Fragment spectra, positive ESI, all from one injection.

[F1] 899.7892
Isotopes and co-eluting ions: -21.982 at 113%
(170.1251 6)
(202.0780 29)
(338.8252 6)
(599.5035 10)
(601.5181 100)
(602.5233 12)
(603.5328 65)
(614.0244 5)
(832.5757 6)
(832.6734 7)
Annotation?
Best ion formula, uncertain: C57H104NO6+. tR 18.8 min. Collision energy 23.

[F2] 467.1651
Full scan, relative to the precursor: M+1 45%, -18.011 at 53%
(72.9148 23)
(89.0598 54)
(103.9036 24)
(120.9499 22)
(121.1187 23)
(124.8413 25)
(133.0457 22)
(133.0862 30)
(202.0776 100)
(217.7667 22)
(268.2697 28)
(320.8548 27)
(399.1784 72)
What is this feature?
No confident match or formula. tR 18.8 min. Collision energy 23.

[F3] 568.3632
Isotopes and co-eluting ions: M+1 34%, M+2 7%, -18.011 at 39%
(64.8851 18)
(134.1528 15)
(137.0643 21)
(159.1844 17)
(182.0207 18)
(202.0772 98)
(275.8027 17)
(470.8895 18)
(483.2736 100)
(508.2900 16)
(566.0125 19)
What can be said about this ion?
Tentative formulas, best first: C34H50NO6+ (42% of fragment height). tR 19.0 min. Collision energy 23.

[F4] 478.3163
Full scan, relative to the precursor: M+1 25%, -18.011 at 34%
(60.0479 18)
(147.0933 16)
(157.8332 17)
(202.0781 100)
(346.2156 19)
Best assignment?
Tentative formulas, best first: C27H44NO6+ (54% of fragment height). tR 19.6 min. Collision energy 23.

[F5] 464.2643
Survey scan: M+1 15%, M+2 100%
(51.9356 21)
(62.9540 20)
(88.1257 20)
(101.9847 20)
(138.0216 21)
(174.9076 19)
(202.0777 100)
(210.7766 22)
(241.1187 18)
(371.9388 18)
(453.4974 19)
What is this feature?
Tentative formulas, best first: C17H44N3O7P2+ (43% of fragment height). tR 19.7 min. Collision energy 23.

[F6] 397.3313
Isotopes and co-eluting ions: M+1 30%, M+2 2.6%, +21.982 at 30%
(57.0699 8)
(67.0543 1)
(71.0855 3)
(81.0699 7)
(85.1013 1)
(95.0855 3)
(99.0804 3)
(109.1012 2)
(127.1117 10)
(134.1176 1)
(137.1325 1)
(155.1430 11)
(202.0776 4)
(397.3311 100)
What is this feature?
Ion formula C24H45O4+; adduct and structure open. Class: Fatty Acyls. tR 19.9 min. Collision energy 23.
Annotated peaks: 57.0699 C4H9+; 67.0543 C5H7+; 71.0855 C5H11+; 81.0699 C6H9+; 85.1013 C6H13+; 95.0855 C7H11+; 99.0804 C6H11O+; 109.1012 C8H13+; 127.1117 C8H15O+; 137.1325 C10H17+; 155.1430 C10H19O+; 397.3311 precursor
Structure candidates for C24H46O5 [M+H-H2O]+, most likely first: 0.18 [2-(hydroxymethyl)-2-(octanoyloxymethyl)butyl] decanoate, CCCCCCCCCC(=O)OCC(CC)(CO)COC(=O)CCCCCCC; 0.82 other

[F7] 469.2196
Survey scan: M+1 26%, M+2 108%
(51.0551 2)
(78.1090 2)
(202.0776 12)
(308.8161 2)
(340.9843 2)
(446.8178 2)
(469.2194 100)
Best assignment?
Tentative formulas, best first: C21H38ClO9+ (33% of fragment height). tR 19.9 min. Collision energy 23.

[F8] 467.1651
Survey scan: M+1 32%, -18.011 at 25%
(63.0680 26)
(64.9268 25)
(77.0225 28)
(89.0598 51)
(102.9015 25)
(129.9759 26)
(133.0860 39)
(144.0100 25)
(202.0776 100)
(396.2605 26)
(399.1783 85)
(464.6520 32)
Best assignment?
Not annotated. tR 20.3 min. Collision energy 23.

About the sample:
Organism: Homo sapiens
Mass spectrometer: Thermo Orbitrap Exploris 240
Preparation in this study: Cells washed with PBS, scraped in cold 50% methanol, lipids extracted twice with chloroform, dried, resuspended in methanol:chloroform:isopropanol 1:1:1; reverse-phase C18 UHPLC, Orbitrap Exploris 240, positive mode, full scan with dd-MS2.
Time: 24 hours post infection
Strain: HFF-hTERT fibroblasts
Treatment: HCMV infection (TB40/E-GFP)
Material: cultured fibroblast cells
Sample metadata: chromatography: Reversed phase; Phenomenex Kinetex C18 (100 x 2.1mm,2.6um)
Project: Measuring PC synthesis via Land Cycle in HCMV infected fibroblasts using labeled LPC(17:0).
